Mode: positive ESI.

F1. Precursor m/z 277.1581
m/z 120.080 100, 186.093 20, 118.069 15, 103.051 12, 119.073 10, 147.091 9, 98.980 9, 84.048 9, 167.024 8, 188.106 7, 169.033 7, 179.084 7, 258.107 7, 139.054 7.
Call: Formula: undetermined. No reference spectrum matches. Elutes at 2.1 min.

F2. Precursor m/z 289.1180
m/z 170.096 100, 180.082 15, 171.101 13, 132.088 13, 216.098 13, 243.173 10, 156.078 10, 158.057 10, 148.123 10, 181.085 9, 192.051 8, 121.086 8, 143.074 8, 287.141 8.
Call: Ion C15H17N2O4+, likely [M+H]+ of C15H16N2O4; structure open. Estimated probability 0.77. Elutes at 2.3 min.
Peak formulas, by exact mass: 170.096: C12H12N+

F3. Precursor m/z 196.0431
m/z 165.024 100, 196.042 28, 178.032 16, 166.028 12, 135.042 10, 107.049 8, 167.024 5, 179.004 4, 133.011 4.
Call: Mass differences fit H2O to 178.032. Small ions: 107.049 C7H7O+. Formula: undetermined. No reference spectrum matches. Elutes at 2.7 min.

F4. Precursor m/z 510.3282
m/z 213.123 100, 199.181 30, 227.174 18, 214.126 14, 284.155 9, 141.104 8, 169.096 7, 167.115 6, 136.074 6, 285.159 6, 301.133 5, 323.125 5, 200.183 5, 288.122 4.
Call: Ion formula probably C25H44N5O6+. Estimated probability 0.54. Elutes at 3.0 min.
Chance of each structure for C25H43N5O6 [M+H]+: CC(C)CC(N)C(=O)NC(CC(C)C)C(=O)NC(C)C(=O)N1CCCC1C(=O)N1CCCC1C(=O)O (in silico) 0.12 | none of these 0.88
Peak formulas, by exact mass: 284.155: C8H22N5O6+ | 213.123: C10H17N2O3+ | 199.181: C11H23N2O+ | 169.096: C8H13N2O2+

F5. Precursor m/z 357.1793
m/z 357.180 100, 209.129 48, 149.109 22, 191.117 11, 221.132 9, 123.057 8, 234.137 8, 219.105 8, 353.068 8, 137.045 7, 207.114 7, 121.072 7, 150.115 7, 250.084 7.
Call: Small ions: 137.045 C5H5N4O+. Formula: undetermined. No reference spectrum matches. Elutes at 3.3 min.

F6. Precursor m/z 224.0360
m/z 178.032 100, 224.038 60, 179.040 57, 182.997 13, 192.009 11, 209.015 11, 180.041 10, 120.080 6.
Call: Mass differences fit CH4O to 192.009, CH2O2 to 178.032. Formula: undetermined. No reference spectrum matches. Elutes at 3.3 min.

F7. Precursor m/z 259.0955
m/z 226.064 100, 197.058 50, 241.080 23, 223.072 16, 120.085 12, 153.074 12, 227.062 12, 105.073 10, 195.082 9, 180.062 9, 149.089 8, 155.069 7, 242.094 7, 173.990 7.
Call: Ion formula probably C15H15O4+. Elutes at 3.6 min.

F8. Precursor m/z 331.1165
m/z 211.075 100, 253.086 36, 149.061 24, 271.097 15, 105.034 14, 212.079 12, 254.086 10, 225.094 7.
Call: Ion formula probably C18H19O6+. Another ion of the same compound would help confirm this. Estimated probability 0.78. Elutes at 4.1 min.
Peak formulas, by exact mass: 271.097: C16H15O4+ loss of C2H4O2 | 253.086: C16H13O3+ loss of C2H6O3 | 211.075: C14H11O2+ | 105.034: C7H5O+

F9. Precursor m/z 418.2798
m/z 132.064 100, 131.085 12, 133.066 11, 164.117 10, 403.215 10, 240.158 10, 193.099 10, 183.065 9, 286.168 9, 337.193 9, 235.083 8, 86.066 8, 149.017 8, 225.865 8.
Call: Ion formula probably C21H40NO7+. A better scan would help confirm this. Estimated probability 0.74. Elutes at 4.2 min.
Peak formulas, by exact mass: 183.065: C9H11O4+ | 132.064: C5H10NO3+ | 131.085: C10H11+

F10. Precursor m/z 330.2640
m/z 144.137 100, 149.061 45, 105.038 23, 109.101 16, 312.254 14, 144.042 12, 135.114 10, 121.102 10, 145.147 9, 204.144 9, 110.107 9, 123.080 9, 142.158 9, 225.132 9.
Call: Ion formula probably C18H36NO4+. Elutes at 4.4 min.

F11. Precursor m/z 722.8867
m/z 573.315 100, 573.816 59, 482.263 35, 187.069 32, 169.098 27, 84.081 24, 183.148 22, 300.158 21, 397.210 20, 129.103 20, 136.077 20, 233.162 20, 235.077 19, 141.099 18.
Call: Small ions: 84.081 C5H10N+. Possible markers: 84.081 (lysine or pipecolate immonium). Formula: undetermined. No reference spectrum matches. Elutes at 4.5 min.

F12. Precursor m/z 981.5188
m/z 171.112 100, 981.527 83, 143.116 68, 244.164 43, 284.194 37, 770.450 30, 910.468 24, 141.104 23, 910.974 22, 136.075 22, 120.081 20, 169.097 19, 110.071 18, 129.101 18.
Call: Small ions: 169.097 C8H13N2O2+, 136.075 C8H10NO+, 110.071 C5H8N3+. Possible markers: 136.075 (tyrosine immonium), 110.071 (histidine immonium). Formula: undetermined. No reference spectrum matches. Elutes at 4.6 min.

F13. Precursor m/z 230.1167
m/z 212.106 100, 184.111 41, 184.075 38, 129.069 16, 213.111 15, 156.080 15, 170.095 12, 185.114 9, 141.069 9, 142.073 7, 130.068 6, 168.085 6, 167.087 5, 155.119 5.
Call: Mass differences fit H2O to 212.106, CH2O2 to 184.111, C2H6O to 184.075, C2H4O2 to 170.095. Small ions: 156.080 C11H10N+, 141.069 C11H9+, 129.069 C10H9+. Formula: undetermined. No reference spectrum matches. Elutes at 4.8 min.

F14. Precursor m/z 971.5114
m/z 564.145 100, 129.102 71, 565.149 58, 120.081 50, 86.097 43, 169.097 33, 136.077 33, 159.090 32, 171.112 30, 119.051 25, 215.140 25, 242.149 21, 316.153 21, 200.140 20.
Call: Small ions: 169.097 C8H13N2O2+, 129.102 C6H13N2O+. Formula: undetermined. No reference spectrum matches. Elutes at 4.9 min.

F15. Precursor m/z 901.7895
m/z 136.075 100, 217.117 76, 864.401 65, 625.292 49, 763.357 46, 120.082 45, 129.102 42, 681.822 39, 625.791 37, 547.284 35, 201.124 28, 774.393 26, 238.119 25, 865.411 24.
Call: Small ions: 129.102 C6H13N2O+. Formula: undetermined. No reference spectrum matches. Elutes at 4.9 min.

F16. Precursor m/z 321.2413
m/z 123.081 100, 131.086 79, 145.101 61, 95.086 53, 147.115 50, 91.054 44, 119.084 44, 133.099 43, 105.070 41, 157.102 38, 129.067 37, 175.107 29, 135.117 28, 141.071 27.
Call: Ion formula C20H33O3+; adduct and structure open. Elutes at 5.7 min.

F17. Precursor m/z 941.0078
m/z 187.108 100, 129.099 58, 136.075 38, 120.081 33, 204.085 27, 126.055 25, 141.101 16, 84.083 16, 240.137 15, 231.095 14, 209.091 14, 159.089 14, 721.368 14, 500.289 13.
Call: Small ions: 126.055 C6H8NO2+, 120.081 C8H10N+. Possible markers: 120.081 (phenylalanine immonium). Formula: undetermined. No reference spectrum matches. Elutes at 6.0 min.

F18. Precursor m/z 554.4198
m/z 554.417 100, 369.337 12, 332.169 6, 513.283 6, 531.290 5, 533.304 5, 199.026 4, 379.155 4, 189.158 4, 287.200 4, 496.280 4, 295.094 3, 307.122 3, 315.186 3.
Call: Ion formula probably C35H56NO4+. Elutes at 7.8 min.

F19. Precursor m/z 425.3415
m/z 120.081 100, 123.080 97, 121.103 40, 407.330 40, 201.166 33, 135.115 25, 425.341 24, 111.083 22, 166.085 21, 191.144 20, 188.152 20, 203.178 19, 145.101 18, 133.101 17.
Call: Mass differences fit H2O to 407.330. Small ions: 145.101 C11H13+, 133.101 C10H13+, 123.080 C8H11O+. Formula: undetermined. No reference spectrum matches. Elutes at 8.0 min.

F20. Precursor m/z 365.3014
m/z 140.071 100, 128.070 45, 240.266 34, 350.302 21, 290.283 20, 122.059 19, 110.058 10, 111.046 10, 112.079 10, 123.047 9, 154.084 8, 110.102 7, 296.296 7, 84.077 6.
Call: Small ions: 128.070 C6H10NO2+. Formula: undetermined. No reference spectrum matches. Elutes at 8.4 min.

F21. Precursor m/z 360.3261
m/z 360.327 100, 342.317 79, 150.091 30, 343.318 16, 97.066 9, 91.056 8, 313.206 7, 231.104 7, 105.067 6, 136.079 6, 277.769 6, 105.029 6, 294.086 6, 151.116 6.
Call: Ion formula C24H42NO+; adduct and structure open. A better scan would help confirm this. Elutes at 8.8 min.

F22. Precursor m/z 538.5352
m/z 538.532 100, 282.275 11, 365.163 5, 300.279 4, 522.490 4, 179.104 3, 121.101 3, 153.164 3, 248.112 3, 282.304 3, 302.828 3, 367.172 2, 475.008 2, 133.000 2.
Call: Small ions: 153.164 C11H21+, 121.101 C9H13+. Formula: undetermined. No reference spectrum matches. Elutes at 9.5 min.

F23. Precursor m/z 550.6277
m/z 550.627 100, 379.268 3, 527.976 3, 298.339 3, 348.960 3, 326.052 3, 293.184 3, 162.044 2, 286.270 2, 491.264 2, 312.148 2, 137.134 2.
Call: Ion formula probably C38H80N+. Elutes at 10.5 min.

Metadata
Organism or sample type: Mus musculus
Mass spectrometer: impact
Material: caecum tissue
Method: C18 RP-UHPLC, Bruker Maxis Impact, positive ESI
Extract: methanol-water (1:1)
Health: healthy
Project: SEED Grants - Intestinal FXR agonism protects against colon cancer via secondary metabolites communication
Keywords: SEED Grants, Mouse, GNPS, Metabolomics
MassIVE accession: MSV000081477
